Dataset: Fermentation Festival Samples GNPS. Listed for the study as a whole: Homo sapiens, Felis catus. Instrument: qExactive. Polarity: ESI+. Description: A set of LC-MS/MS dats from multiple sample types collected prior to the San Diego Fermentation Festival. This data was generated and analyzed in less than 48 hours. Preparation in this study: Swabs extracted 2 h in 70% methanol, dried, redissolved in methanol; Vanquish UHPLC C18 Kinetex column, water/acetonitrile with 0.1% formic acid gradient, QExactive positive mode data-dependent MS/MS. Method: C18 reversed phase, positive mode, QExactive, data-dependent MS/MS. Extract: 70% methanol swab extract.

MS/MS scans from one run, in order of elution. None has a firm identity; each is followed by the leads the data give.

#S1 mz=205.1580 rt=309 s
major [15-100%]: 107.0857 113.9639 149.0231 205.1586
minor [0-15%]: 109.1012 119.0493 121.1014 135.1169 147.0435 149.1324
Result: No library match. No confident formula. Fragments with one fitting formula: 149.1324 C11H17+, 135.1169 C10H15+, 121.1014 C9H13+, 109.1012 C8H13+, 107.0857 C8H11+.

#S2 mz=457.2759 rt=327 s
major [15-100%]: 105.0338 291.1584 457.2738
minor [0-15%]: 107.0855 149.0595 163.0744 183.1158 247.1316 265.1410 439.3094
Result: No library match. No confident formula. Fragments with one fitting formula: 107.0855 C8H11+.

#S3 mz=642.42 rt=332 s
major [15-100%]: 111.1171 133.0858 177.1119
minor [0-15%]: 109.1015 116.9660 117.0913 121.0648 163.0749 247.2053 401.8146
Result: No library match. No confident formula. Fragments with one fitting formula: 133.0858 C6H13O3+, 117.0913 C6H13O2+, 111.1171 C8H15+, 109.1015 C8H13+.

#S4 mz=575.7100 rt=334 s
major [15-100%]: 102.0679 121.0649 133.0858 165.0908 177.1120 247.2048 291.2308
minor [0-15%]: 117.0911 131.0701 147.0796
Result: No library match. No confident formula. Fragments with one fitting formula: 133.0858 C6H13O3+, 131.0701 C6H11O3+, 121.0649 C8H9O+, 117.0911 C6H13O2+.

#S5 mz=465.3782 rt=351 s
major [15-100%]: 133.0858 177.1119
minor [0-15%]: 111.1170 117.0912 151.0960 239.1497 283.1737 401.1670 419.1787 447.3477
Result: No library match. No confident formula. Fragments with one fitting formula: 133.0858 C6H13O3+, 111.1170 C8H15+.

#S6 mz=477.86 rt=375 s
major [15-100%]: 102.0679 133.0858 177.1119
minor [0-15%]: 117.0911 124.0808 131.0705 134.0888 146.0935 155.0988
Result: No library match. No confident formula. Fragments with one fitting formula: 133.0858 C6H13O3+, 117.0911 C6H13O2+.

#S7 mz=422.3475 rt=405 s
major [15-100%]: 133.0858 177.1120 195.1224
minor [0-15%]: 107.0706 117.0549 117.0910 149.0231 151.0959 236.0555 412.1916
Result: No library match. No confident formula. Fragments with one fitting formula: 133.0858 C6H13O3+, 117.0910 C6H13O2+, 117.0549 C5H9O3+, 107.0706 C4H11O3+.

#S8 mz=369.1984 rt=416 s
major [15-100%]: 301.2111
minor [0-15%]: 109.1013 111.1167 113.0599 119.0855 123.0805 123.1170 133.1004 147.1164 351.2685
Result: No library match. No confident formula. Fragments with one fitting formula: 113.0599 C6H9O2+, 109.1013 C8H13+.

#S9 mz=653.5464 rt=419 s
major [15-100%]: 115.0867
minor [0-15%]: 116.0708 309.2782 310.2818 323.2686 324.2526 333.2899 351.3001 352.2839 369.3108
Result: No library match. No confident formula. Fragments with one fitting formula: 116.0708 C5H10NO2+, 115.0867 C5H11N2O+.

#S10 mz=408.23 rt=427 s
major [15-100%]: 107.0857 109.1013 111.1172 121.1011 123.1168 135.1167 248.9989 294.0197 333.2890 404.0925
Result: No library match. No confident formula. Fragments with one fitting formula: 135.1167 C10H15+, 123.1168 C9H15+, 121.1011 C9H13+, 111.1172 C8H15+, 109.1013 C8H13+, 107.0857 C8H11+.

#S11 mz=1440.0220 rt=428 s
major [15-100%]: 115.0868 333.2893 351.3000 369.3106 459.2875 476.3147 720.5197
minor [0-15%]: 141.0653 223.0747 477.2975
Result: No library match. No confident formula. Fragments with one fitting formula: 141.0653 C6H9N2O2+, 115.0868 C5H11N2O+.

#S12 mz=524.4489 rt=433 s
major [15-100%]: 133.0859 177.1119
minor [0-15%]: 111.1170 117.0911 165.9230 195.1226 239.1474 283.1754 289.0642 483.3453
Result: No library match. No confident formula. Fragments with one fitting formula: 133.0859 C6H13O3+, 117.0911 C6H13O2+.

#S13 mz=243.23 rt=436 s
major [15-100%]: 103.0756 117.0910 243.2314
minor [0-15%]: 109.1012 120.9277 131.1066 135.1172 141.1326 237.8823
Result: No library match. No confident formula. Fragments with one fitting formula: 131.1066 C7H15O2+, 117.0910 C6H13O2+.

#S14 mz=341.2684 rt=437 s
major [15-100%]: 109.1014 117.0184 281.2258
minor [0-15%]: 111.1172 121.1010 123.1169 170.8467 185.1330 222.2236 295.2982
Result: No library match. No confident formula. Fragments with one fitting formula: 123.1169 C9H15+, 117.0184 C4H5O4+, 109.1014 C8H13+.

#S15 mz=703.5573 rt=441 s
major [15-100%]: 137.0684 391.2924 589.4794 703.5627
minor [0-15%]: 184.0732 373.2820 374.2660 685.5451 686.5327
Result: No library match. No confident formula.

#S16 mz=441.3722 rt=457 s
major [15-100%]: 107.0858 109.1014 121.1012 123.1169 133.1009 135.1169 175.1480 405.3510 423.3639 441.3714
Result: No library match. No confident formula. Fragments with one fitting formula: 135.1169 C10H15+, 133.1009 C10H13+, 123.1169 C9H15+, 121.1012 C9H13+, 109.1014 C8H13+, 107.0858 C8H11+.

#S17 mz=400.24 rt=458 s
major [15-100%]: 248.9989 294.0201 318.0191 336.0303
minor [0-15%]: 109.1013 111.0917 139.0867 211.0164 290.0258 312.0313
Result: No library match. No confident formula. Fragments with one fitting formula: 139.0867 C7H11N2O+, 109.1013 C8H13+.

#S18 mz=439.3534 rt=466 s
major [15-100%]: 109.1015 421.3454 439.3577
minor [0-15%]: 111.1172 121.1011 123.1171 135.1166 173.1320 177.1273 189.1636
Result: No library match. No confident formula. Fragments with one fitting formula: 173.1320 C13H17+, 135.1166 C10H15+, 123.1171 C9H15+, 121.1011 C9H13+, 111.1172 C8H15+, 109.1015 C8H13+.

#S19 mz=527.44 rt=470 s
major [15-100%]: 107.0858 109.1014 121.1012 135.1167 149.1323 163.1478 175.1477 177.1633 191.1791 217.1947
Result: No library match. No confident formula. Fragments with one fitting formula: 163.1478 C12H19+, 149.1323 C11H17+, 135.1167 C10H15+, 121.1012 C9H13+, 109.1014 C8H13+, 107.0858 C8H11+.

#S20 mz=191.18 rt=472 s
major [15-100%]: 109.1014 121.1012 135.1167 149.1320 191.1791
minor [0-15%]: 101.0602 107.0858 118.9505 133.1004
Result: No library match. No confident formula. Fragments with one fitting formula: 149.1320 C11H17+, 135.1167 C10H15+, 121.1012 C9H13+, 109.1014 C8H13+, 107.0858 C8H11+.

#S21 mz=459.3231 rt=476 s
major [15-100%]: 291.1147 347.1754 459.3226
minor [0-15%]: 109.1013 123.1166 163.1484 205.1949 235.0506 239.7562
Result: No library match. No confident formula. Fragments with one fitting formula: 163.1484 C12H19+, 123.1166 C9H15+, 109.1013 C8H13+.

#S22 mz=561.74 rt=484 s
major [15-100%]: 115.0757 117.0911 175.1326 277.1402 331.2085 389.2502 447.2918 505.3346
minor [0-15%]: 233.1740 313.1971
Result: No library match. No confident formula. Fragments with one fitting formula: 117.0911 C6H13O2+, 115.0757 C6H11O2+.

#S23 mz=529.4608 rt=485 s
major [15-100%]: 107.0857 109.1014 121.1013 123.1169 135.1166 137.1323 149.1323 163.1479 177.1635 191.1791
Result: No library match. No confident formula. Fragments with one fitting formula: 163.1479 C12H19+, 149.1323 C11H17+, 137.1323 C10H17+, 135.1166 C10H15+, 123.1169 C9H15+, 121.1013 C9H13+, 109.1014 C8H13+, 107.0857 C8H11+.

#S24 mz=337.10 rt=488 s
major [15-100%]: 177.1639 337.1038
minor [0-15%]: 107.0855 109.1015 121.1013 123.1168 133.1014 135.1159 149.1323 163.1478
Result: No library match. No confident formula. Fragments with one fitting formula: 135.1159 C10H15+, 133.1014 C10H13+, 123.1168 C9H15+, 121.1013 C9H13+, 109.1015 C8H13+, 107.0855 C8H11+.

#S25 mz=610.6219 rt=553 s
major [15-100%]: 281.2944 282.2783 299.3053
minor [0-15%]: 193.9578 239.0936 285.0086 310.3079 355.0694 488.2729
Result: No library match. No confident formula.

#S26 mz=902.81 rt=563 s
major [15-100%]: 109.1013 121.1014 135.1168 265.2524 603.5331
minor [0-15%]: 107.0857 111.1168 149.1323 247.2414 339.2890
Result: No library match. No confident formula. Fragments with one fitting formula: 149.1323 C11H17+, 135.1168 C10H15+, 121.1014 C9H13+, 111.1168 C8H15+, 109.1013 C8H13+, 107.0857 C8H11+.
